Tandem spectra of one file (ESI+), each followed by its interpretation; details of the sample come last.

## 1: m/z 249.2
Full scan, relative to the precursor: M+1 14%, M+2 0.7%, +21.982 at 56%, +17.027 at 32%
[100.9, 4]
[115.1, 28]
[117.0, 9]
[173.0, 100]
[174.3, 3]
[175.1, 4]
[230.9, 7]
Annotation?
Tentative composition C13H29O4+. The call may need more than this one scan. RT 36.8 min. Collision energy 35.

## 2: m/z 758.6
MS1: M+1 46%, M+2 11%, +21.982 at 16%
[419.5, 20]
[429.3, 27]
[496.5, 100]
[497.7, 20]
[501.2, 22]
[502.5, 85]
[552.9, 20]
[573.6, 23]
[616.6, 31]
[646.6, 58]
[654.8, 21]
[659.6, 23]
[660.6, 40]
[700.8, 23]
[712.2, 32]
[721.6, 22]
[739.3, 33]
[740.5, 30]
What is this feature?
Tentative composition C42H81NO8P+. The call may need more than this one scan. RT 36.8 min. Collision energy 35.

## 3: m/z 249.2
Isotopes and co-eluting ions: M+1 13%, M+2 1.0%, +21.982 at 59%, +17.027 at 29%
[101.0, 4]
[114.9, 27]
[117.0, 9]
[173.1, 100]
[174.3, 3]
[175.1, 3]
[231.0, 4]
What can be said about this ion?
Tentative composition C13H29O4+. The call may need more than this one scan. RT 36.8 min. Collision energy 35.

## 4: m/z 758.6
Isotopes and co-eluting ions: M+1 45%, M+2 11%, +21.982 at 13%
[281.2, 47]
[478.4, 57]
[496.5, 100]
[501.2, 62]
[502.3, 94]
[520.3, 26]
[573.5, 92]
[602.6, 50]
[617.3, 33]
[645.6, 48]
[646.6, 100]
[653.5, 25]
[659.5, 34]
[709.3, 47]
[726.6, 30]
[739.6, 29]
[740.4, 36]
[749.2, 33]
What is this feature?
Tentative composition C42H81NO8P+. The call may need more than this one scan. RT 36.9 min. Collision energy 35.

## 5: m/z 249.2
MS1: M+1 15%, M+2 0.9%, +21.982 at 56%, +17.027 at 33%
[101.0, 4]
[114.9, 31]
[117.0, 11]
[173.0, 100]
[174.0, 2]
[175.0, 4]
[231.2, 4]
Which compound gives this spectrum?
Tentative composition C13H29O4+. The call may need more than this one scan. RT 36.9 min. Collision energy 35.

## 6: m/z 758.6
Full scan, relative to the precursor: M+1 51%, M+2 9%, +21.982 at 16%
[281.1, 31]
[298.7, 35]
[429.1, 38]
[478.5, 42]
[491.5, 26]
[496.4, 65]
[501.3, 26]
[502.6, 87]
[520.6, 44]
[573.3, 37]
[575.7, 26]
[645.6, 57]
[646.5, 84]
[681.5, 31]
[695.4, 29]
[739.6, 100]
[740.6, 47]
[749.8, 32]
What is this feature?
Tentative composition C42H81NO8P+. The call may need more than this one scan. RT 36.9 min. Collision energy 35.

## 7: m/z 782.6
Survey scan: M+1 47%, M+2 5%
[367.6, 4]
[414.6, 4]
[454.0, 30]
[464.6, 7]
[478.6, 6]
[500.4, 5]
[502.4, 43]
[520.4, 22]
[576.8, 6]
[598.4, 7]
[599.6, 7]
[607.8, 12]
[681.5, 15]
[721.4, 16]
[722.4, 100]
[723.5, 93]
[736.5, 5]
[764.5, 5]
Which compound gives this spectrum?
Tentative composition C44H81NO8P+. The call may need more than this one scan. RT 36.9 min. Collision energy 35.

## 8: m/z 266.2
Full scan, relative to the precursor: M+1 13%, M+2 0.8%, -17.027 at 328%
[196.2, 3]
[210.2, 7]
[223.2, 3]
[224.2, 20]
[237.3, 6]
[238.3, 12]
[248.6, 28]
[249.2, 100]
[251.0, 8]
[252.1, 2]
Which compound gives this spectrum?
Tentative composition C13H32NO4+. The call may need more than this one scan. RT 36.9 min. Collision energy 35.

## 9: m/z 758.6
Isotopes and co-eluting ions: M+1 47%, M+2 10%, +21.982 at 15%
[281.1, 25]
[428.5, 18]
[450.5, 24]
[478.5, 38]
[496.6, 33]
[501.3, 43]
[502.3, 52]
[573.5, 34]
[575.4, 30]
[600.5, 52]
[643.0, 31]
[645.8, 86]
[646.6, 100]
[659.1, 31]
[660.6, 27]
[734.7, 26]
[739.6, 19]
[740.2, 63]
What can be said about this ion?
Tentative composition C42H81NO8P+. The call may need more than this one scan. RT 36.9 min. Collision energy 35.

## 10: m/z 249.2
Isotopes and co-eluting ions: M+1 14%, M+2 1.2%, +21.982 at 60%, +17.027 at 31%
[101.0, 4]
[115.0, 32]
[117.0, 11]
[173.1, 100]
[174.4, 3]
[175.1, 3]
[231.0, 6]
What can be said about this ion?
Tentative composition C13H29O4+. The call may need more than this one scan. RT 37.0 min. Collision energy 35.

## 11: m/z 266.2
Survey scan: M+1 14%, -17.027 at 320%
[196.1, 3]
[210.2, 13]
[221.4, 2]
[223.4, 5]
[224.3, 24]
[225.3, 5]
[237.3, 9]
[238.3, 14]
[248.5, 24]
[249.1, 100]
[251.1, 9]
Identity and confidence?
Tentative composition C13H32NO4+. The call may need more than this one scan. RT 37.0 min. Collision energy 35.

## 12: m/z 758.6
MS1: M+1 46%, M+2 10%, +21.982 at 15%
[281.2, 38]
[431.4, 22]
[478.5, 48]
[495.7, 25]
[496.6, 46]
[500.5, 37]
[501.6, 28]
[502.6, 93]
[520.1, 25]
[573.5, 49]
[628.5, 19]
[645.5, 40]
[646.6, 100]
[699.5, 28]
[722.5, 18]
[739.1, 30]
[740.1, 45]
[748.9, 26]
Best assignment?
Tentative composition C42H81NO8P+. The call may need more than this one scan. RT 37.0 min. Collision energy 35.

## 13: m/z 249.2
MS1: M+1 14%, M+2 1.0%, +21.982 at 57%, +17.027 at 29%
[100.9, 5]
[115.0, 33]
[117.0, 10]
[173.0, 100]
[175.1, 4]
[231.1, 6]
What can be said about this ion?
Tentative composition C13H29O4+. The call may need more than this one scan. RT 37.0 min. Collision energy 35.

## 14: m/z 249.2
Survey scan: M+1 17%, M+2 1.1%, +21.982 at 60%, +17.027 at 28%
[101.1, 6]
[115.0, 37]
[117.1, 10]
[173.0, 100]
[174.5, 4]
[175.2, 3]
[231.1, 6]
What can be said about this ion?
Tentative composition C13H29O4+. The call may need more than this one scan. RT 37.0 min. Collision energy 35.

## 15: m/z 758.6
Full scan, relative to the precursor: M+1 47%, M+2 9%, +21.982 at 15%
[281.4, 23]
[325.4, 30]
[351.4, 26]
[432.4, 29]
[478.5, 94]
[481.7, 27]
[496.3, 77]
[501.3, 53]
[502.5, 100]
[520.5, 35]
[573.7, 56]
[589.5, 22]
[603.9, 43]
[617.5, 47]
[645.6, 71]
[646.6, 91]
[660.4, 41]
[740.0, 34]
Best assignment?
Tentative composition C42H81NO8P+. The call may need more than this one scan. RT 37.0 min. Collision energy 35.

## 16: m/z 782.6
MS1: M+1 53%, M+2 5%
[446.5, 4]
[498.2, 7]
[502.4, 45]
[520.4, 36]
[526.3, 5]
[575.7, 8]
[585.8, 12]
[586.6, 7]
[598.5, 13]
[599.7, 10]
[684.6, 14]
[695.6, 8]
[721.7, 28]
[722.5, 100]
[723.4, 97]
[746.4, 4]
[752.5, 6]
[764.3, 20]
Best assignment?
Tentative composition C44H81NO8P+. The call may need more than this one scan. RT 37.0 min. Collision energy 35.

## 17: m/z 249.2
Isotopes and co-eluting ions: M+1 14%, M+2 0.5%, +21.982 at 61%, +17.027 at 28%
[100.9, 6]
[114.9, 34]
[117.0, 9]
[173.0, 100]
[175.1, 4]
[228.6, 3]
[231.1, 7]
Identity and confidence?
Tentative composition C13H29O4+. The call may need more than this one scan. RT 37.1 min. Collision energy 35.

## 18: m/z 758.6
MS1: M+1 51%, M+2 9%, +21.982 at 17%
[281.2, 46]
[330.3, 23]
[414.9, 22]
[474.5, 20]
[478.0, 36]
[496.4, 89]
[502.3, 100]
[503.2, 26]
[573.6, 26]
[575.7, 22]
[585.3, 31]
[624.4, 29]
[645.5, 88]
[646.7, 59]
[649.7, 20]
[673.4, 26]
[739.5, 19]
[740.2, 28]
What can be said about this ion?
Tentative composition C42H81NO8P+. The call may need more than this one scan. RT 37.1 min. Collision energy 35.

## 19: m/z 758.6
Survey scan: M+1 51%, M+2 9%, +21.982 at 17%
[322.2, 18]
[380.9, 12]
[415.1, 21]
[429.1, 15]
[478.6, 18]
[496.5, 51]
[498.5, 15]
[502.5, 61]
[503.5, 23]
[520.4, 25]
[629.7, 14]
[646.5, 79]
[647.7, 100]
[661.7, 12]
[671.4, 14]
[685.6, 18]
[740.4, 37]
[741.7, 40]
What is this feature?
Tentative composition C42H81NO8P+. The call may need more than this one scan. RT 37.1 min. Collision energy 35.

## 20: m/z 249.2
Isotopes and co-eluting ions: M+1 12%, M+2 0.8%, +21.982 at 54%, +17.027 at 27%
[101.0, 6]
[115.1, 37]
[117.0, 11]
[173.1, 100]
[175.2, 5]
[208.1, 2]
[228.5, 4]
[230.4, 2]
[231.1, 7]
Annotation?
Tentative composition C13H29O4+. The call may need more than this one scan. RT 37.1 min. Collision energy 35.

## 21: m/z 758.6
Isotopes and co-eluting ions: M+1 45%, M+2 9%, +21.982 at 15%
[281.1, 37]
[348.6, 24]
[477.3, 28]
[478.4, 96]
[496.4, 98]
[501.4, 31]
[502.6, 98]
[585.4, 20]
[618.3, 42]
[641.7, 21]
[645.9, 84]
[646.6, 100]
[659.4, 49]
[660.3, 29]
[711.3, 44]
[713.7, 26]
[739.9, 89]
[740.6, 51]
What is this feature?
Tentative composition C42H81NO8P+. The call may need more than this one scan. RT 37.1 min. Collision energy 35.

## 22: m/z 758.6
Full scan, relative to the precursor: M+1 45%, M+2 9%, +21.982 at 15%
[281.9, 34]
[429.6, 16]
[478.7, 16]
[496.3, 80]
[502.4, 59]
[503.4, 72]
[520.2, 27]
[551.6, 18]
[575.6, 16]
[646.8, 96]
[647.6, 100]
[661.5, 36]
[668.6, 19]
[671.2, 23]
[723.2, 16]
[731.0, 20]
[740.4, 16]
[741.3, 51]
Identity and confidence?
Tentative composition C42H81NO8P+. The call may need more than this one scan. RT 37.1 min. Collision energy 35.

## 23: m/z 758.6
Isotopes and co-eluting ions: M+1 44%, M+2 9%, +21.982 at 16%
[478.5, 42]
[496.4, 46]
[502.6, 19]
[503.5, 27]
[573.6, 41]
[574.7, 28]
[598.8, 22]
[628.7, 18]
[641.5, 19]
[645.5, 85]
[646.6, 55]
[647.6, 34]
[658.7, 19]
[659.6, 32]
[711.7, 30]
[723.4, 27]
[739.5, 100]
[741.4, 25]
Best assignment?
Tentative composition C42H81NO8P+. The call may need more than this one scan. RT 37.1 min. Collision energy 35.

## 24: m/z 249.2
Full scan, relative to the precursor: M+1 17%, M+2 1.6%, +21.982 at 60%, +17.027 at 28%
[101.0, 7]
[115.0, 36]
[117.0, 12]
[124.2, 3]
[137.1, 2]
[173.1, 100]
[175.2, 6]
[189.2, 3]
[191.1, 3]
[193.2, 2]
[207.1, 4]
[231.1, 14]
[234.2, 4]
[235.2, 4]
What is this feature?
Tentative composition C13H29O4+. The call may need more than this one scan. RT 37.1 min. Collision energy 35.

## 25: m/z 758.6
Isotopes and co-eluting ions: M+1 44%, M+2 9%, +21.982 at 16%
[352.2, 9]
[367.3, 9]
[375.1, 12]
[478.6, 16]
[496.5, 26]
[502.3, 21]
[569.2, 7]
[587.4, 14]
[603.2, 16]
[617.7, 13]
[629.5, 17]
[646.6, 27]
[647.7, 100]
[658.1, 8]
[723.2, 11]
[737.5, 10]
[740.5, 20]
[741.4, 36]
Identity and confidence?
Tentative composition C42H81NO8P+. The call may need more than this one scan. RT 37.2 min. Collision energy 35.

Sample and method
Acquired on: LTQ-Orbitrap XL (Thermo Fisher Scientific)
This injection: blank or medium control
Project: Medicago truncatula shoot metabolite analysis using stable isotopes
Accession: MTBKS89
